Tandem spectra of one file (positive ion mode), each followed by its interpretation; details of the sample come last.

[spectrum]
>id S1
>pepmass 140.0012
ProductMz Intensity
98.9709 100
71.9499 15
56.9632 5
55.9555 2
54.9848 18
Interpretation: Reads as inorganic or metal-containing ion. Retention 6 s.

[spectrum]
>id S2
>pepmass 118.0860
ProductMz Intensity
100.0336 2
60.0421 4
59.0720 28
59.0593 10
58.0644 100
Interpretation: Losses from the precursor: C2H4O2 to 58.0644. Low-mass fragments fit 58.0644 C3H8N+. Tentative formulas, best first: C5H12NO2+ 0.59. Top candidate: [M+H]+ of C5H11NO2. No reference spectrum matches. Retention 7 s.

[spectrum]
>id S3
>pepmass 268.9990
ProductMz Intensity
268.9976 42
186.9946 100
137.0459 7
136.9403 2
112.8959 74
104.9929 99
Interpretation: Reads as salt cluster ion (C6H9O6Na4+). Retention 25 s.

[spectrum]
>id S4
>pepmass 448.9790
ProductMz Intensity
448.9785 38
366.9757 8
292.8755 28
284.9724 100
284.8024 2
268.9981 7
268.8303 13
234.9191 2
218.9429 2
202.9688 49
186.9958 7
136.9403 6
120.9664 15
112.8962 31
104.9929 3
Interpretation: Reads as inorganic or metal-containing ion. Retention 25 s.

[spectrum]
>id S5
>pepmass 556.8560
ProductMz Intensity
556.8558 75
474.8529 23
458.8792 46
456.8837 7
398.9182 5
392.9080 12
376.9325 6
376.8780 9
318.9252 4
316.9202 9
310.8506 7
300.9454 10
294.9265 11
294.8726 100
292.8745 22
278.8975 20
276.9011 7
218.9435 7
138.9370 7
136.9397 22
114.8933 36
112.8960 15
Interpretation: Reads as inorganic or metal-containing ion. Retention 25 s.

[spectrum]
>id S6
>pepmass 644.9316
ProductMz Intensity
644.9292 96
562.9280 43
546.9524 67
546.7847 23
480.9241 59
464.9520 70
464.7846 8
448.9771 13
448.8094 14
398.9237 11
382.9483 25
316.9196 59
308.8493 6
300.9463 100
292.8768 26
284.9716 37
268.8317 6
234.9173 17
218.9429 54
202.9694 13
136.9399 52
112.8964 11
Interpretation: Reads as inorganic or metal-containing ion. Retention 26 s.

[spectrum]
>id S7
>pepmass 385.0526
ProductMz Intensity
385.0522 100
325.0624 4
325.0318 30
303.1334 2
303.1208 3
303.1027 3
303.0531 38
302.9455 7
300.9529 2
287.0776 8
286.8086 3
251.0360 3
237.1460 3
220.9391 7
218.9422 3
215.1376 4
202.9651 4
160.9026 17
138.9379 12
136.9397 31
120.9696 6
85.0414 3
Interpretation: Losses from the precursor: C2H4O2 to 325.0318, H3PO4 to 287.0776. Formula: undetermined. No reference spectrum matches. Retention 33 s.

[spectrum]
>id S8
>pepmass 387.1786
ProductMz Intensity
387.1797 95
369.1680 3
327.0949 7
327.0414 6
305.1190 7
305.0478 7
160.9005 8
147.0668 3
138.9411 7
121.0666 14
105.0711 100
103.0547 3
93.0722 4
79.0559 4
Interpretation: Ion formula C22H27O6+; adduct and structure open. This scan alone may not settle the call. Retention 33 s.

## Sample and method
Organism or sample type: Mus musculus
Study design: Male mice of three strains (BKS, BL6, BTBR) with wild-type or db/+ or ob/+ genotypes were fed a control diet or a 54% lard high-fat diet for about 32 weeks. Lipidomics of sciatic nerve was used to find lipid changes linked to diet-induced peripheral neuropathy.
Method: QTOF positive mode
Genotype: wild type
Material: sciatic nerve
Strain: BTBR
Time: 36 weeks of age
Treatment: high-fat diet (54% kcal lard)
Project: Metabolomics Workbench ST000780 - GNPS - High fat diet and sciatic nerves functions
